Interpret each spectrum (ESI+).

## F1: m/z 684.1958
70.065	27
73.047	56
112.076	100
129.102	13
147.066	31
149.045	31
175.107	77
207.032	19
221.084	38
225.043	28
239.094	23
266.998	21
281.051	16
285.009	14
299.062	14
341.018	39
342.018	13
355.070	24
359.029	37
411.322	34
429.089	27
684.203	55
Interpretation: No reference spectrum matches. No formula scored well. Fragments with one fitting formula: 70.065 C4H8N+. Possible markers: 70.065 (proline immonium). RT 19.6 min.

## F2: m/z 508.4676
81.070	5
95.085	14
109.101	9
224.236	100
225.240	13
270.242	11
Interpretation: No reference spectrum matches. Tentative formulas, best first: C32H62NO3+, score 0.30. Fragments with one fitting formula: 109.101 C8H13+, 81.070 C6H9+. RT 20.2 min.

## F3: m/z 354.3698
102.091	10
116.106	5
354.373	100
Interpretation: The ion is C23H48NO+. RT 19.4 min.
Candidates, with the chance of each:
- 0.13 4-methyl-4-octadecylmorpholin-4-ium, CCCCCCCCCCCCCCCCCC[N+]1(C)CCOCC1 as [M]+
- 0.05 N-octadecylpentanamide, CCCCCCCCCCCCCCCCCCNC(=O)CCCC as [M+H]+
- 0.04 2-methyl-4-octadecylmorpholine, CCCCCCCCCCCCCCCCCCN1CCOC(C)C1 as [M+H]+
- 0.78 other
Annotated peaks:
- 354.373: C23H48NO+ precursor
- 116.106: C6H14NO+
- 102.091: C5H12NO+

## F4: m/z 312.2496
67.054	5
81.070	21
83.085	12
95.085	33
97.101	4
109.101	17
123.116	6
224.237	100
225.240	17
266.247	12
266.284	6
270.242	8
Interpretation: Likely formula C18H33NO3 ([M+H]+, ion C18H34NO3+). Class: Carboxylic acids and derivatives. RT 12.2 min.
Candidates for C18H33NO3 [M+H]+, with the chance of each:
- 0.16 CCCCCCC=CCCCCCCC(NC(C)=O)C(=O)O (in silico)
- 0.84 other
Annotated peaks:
- 270.242: C16H32NO2+
- 266.247: C17H32NO+
- 224.237: C15H30N+
- 123.116: C9H15+
- 109.101: C8H13+
- 97.101: C7H13+
- 95.085: C7H11+
- 83.085: C6H11+
- 81.070: C6H9+
- 67.054: C5H7+

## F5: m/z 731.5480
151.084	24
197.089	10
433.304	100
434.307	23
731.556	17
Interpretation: Best ion formula, uncertain: C41H76N2NaO7+. RT 19.6 min.
Annotated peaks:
- 731.556: C41H76N2NaO7+ precursor
- 197.089: C7H14N2NaO3+
- 151.084: C6H12N2NaO+

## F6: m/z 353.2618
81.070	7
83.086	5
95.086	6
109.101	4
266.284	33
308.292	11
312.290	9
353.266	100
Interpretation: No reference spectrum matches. No formula scored well. Fragments with one fitting formula: 109.101 C8H13+, 95.086 C7H11+, 83.086 C6H11+, 81.070 C6H9+. RT 14.6 min.

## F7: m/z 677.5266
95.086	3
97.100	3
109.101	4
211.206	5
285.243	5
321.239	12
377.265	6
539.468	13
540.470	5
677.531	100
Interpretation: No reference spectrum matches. No formula scored well. Fragments with one fitting formula: 97.100 C7H13+, 95.086 C7H11+. RT 19.0 min.

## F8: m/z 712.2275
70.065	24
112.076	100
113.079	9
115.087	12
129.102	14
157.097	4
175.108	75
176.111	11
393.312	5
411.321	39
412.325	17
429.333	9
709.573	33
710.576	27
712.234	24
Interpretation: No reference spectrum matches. No formula scored well. Fragments with one fitting formula: 115.087 C5H11N2O+, 70.065 C4H8N+. Possible markers: 70.065 (proline immonium). RT 19.6 min.

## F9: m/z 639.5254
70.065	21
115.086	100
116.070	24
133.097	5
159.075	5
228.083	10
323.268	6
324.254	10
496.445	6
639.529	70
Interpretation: Likely formula C37H70N2O6 ([M+H]+, ion C37H71N2O6+). Class: Carboxylic acids and derivatives. RT 18.7 min.
Annotated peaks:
- 639.529: C37H71N2O6+ precursor
- 324.254: C19H34NO3+
- 323.268: C19H35N2O2+
- 133.097: C5H13N2O2+
- 116.070: C5H10NO2+
- 115.086: C5H11N2O+
- 70.065: C4H8N+

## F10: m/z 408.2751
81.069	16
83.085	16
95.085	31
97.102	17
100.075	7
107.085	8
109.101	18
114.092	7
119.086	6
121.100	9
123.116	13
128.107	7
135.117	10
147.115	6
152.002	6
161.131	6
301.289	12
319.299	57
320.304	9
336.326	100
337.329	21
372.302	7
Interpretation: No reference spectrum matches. No formula scored well. Fragments with one fitting formula: 135.117 C10H15+, 119.086 C9H11+, 97.102 C7H13+, 83.085 C6H11+. RT 17.3 min.

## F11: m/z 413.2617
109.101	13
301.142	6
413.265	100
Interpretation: Likely formula C24H38O4 ([M+Na]+, ion C24H38NaO4+). Class: Benzene and substituted derivatives. A better scan would help confirm this. RT 17.8 min.
Candidates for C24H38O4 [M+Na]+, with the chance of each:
- 0.26 Diisooctyl phthalate, CC(C)CCCCCOC(=O)c1ccccc1C(=O)OCCCCCC(C)C
- 0.11 Dioctyl Phthalate, CCCCCCCCOC(=O)c1ccccc1C(=O)OCCCCCCCC
- 0.03 CCCCCCC(C)OC(=O)c1ccccc1C(=O)OC(C)CCCCCC
- 0.60 other
Annotated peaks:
- 413.265: C24H38NaO4+ precursor
- 301.142: C16H22NaO4+
- 109.101: C8H13+

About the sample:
Sample origin: Burkholderia
Instrument: impact
Medium: LB
Time: 48 h
Extract: ethyl acetate
Title: Burkholderia trimethoprim LB
Repository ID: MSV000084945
